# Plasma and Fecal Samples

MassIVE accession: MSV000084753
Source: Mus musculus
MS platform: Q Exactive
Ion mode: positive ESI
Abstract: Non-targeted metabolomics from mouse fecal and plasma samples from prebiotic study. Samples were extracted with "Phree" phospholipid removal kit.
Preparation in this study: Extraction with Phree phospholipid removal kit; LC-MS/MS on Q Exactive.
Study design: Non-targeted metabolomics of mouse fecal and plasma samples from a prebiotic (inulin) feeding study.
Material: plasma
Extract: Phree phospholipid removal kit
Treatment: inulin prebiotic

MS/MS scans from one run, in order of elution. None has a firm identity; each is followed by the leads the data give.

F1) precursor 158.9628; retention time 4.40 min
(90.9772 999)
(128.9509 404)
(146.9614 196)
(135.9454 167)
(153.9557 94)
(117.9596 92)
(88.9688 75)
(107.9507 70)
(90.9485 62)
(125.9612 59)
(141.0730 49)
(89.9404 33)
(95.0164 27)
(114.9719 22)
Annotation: Reads as inorganic or metal-containing ion. Estimated probability 0.80.

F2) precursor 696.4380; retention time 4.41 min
(89.0603 999) <C4H9O2+ from *CCOCCO>
(133.0861 562) <C6H13O3+ from *CCOCCOCCO>
(177.1122 193) <C8H17O4+ from *CCOCCOCCOCCO>
(87.0447 135) <C4H7O2+>
(131.0707 52) <C6H11O3+>
(175.0972 41) <C8H15O4+>
(679.4070 37)
(117.0915 23)
Annotation: Likely HO-PEG15-OH, OCCOCCOCCOCCOCCOCCOCCOCCOCCOCCOCCOCCOCCOCCOCCO (C30H62O16, [M+NH4]+). Likely class: Organooxygen compounds. Estimated probability 0.89.
Structure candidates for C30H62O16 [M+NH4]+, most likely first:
HO-PEG15-OH, OCCOCCOCCOCCOCCOCCOCCOCCOCCOCCOCCOCCOCCOCCOCCO: 0.89
none of these: 0.11

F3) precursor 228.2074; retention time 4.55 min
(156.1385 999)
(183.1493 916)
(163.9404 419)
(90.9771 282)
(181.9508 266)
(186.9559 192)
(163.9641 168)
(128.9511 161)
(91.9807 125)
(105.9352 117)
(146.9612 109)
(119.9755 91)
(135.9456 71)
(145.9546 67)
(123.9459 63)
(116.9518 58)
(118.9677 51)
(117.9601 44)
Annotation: Reads as inorganic or metal-containing ion. A better scan would help confirm this. Estimated probability 0.78.

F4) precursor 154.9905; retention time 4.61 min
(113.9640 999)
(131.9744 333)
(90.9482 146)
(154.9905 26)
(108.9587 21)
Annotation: Reads as inorganic or metal-containing ion. Estimated probability 0.80.

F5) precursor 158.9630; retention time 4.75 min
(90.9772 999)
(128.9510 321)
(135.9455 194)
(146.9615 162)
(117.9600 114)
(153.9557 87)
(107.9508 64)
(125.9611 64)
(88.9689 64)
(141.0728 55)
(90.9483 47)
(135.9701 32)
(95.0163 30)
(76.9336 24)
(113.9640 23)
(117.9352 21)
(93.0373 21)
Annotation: Reads as inorganic or metal-containing ion. Estimated probability 0.80.

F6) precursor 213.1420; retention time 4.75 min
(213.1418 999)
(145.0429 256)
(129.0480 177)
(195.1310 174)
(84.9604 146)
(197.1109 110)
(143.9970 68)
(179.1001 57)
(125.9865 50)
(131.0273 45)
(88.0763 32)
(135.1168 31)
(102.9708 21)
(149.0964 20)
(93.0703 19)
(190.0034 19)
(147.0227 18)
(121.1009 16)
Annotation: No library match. No confident formula. Precursor loses H2O to 195.1310. Fragments with one fitting formula: 135.1168 C10H15+, 93.0703 C7H9+.

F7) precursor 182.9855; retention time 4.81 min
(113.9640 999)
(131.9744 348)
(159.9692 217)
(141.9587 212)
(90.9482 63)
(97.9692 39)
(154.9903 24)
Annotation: Reads as inorganic or metal-containing ion. Estimated probability 0.80.

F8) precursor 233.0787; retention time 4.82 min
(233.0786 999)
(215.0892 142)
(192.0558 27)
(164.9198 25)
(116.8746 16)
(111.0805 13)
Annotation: Ion formula probably C11H14NaO4+. A better scan would help confirm this.
